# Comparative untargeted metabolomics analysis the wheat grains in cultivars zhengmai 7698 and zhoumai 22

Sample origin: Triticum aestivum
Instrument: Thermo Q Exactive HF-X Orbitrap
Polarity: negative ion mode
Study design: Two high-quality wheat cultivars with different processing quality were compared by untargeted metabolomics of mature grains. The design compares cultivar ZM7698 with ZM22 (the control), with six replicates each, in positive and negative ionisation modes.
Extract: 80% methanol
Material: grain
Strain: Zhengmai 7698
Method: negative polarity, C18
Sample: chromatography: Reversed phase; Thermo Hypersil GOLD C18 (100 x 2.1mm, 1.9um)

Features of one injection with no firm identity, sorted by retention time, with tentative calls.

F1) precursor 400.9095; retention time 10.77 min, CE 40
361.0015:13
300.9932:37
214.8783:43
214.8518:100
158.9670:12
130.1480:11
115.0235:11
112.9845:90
Reads as inorganic or metal-containing ion. The spectrum may be mixed.

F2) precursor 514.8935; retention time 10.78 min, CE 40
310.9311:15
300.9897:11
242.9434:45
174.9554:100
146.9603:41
Reads as inorganic or metal-containing ion. This scan alone may not settle the call.

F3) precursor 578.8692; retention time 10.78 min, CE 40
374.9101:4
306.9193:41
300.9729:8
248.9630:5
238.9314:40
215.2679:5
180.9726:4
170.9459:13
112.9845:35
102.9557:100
Reads as inorganic or metal-containing ion.

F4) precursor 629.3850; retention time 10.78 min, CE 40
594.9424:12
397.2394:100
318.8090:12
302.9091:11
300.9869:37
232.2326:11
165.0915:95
Tentative formulas, best first: C32H57N2O8S- (66% of fragment height).

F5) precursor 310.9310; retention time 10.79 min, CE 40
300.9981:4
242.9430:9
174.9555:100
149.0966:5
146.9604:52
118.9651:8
Reads as inorganic or metal-containing ion.

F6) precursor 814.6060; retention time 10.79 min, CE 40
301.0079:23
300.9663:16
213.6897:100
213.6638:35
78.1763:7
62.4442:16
Ion formula probably C45H84NO11-. Another ion of the same compound would help confirm this. Much of the strong signal is not assigned to this ion.

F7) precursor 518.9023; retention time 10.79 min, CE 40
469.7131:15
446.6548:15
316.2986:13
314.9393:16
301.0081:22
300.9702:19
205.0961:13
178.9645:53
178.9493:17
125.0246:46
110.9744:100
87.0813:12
Reads as inorganic or metal-containing ion. The spectrum may be mixed.

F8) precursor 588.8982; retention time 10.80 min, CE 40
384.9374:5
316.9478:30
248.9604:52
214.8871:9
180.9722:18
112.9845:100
Reads as inorganic or metal-containing ion.
